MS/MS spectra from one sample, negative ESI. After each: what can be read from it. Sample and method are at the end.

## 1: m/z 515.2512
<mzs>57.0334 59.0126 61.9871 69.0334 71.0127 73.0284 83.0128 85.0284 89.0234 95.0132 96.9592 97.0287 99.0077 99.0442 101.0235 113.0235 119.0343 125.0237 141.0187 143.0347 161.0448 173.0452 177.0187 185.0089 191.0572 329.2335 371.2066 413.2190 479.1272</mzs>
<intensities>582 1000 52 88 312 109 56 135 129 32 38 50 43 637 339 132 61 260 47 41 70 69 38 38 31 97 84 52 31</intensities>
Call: Tentative formulas, best first: C26H35N4O7- 0.14. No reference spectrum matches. Energy setting: 27.5.

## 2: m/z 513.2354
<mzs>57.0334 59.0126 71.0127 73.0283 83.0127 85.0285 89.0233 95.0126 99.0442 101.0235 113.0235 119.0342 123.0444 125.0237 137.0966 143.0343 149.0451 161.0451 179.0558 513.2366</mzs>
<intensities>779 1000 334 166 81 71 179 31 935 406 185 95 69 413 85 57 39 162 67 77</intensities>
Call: Tentative formulas, best first: C26H33N4O7- 0.12. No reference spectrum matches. Energy setting: 27.5.

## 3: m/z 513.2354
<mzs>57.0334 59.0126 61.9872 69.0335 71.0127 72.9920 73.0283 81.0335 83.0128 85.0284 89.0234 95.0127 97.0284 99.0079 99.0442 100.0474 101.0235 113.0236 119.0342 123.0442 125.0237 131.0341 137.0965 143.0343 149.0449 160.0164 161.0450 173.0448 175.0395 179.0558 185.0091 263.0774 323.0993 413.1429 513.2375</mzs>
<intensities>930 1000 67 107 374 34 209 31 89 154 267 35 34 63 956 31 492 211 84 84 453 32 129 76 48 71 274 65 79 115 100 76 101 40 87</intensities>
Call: Tentative formulas, best first: C26H33N4O7- 0.12. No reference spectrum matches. Energy setting: 27.5.

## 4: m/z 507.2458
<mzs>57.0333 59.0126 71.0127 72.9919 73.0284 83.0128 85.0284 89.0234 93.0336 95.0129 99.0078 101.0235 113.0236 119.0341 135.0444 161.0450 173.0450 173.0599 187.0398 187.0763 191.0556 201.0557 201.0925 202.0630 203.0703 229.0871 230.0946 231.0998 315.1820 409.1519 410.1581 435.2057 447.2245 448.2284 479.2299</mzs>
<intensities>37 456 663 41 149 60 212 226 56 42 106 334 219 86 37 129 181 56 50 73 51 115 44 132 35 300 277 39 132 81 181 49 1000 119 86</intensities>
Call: Losses from the precursor: C2H4O2 to 447.2245. Tentative formulas, best first: C24H35N4O8- 0.13. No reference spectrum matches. Energy setting: 27.5.

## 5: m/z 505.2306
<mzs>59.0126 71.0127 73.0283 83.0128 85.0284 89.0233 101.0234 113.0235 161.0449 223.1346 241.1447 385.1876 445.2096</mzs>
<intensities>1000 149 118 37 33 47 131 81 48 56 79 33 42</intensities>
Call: Tentative formulas, best first: C24H33N4O8- 0.14. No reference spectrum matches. Energy setting: 27.5.

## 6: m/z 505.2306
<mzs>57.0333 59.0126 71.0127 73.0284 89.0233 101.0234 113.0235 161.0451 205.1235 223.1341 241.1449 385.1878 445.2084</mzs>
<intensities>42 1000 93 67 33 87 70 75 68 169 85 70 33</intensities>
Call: Ion formula C23H37O12-; adduct and structure open. Energy setting: 27.5.

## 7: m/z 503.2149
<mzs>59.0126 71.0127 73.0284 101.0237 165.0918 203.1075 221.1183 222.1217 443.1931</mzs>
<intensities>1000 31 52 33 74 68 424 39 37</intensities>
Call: Tentative formulas, best first: C24H31N4O8- 0.21. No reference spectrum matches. Energy setting: 27.5.

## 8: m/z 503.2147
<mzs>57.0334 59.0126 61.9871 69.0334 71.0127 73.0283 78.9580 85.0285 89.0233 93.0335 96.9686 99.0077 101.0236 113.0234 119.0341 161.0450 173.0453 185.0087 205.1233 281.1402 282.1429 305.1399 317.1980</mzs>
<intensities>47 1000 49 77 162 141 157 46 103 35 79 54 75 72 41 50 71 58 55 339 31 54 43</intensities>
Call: Tentative composition C23H35O12-. The call may need more than this one scan. Energy setting: 27.5.

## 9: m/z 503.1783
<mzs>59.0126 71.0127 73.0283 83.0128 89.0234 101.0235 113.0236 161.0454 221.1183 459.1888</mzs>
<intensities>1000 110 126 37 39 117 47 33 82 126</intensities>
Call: Losses from the precursor: CO2 to 459.1888. Tentative formulas, best first: C23H27N4O9- 0.11. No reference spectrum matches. Energy setting: 27.5.

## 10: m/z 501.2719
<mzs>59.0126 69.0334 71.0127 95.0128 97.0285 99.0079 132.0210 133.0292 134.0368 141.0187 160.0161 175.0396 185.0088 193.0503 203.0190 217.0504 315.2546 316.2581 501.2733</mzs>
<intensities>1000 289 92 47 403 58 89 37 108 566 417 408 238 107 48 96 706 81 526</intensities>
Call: Tentative formulas, best first: C26H37N4O6- 0.18. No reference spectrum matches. Energy setting: 27.5.

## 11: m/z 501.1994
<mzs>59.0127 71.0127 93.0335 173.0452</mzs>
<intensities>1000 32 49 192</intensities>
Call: Tentative composition C23H33O12-. Energy setting: 27.5.

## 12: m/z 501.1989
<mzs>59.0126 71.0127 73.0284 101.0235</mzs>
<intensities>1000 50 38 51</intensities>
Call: Tentative composition C23H33O12-. Energy setting: 27.5.

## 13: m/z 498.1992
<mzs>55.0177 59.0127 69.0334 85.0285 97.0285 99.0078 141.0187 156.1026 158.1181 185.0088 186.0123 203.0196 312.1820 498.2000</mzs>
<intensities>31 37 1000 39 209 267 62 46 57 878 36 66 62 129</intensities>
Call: No formula scored well. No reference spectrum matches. Energy setting: 27.5.

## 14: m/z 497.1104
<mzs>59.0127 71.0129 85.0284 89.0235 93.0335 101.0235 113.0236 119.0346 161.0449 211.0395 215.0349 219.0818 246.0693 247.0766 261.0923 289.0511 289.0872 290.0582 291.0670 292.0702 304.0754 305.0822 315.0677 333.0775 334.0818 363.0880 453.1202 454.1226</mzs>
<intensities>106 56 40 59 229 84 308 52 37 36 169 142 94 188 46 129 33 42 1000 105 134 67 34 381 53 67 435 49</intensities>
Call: Tentative composition C25H21O11-. Estimated probability 0.58. Energy setting: 27.5.
Peaks: m/z 453.1202 C24H21O9- | m/z 363.0880 C21H15O6- | m/z 333.0775 C20H13O5- | m/z 305.0822 C19H13O4- | m/z 304.0754 C19H12O4-• | m/z 291.0670 C18H11O4- | m/z 261.0923 C18H13O2- | m/z 247.0766 C17H11O2- | m/z 219.0818 C16H11O- | m/z 215.0349 C12H7O4- | m/z 119.0346 C4H7O4-

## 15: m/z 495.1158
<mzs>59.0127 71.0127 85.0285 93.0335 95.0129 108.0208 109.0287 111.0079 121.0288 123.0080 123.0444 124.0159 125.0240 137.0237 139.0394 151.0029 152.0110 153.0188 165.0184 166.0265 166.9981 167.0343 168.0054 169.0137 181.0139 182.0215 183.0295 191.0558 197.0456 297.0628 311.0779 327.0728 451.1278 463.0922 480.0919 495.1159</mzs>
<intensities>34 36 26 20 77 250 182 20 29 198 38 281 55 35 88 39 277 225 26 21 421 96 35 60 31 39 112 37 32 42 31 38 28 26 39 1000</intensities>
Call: By mass alone: 108.0208 C4H2N3O-. Tentative formulas, best first: C23H19N4O9- 0.14. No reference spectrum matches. Energy setting: 27.5.

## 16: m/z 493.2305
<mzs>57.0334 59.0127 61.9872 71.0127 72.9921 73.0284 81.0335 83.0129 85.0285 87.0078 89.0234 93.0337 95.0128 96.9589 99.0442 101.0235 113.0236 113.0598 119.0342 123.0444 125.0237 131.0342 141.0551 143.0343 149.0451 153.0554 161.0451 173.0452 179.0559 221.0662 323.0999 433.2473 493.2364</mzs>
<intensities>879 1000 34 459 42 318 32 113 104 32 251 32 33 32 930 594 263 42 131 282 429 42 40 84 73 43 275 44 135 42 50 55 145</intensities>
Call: Tentative formulas, best first: C23H33N4O8- 0.14. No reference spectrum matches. Energy setting: 27.5.

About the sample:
Study organism: Musa balbisiana
Mass spectrometer: Q Exactive
Data set: Reference metabolome of Musa balbisiana, several tissues, redundant spectra removed
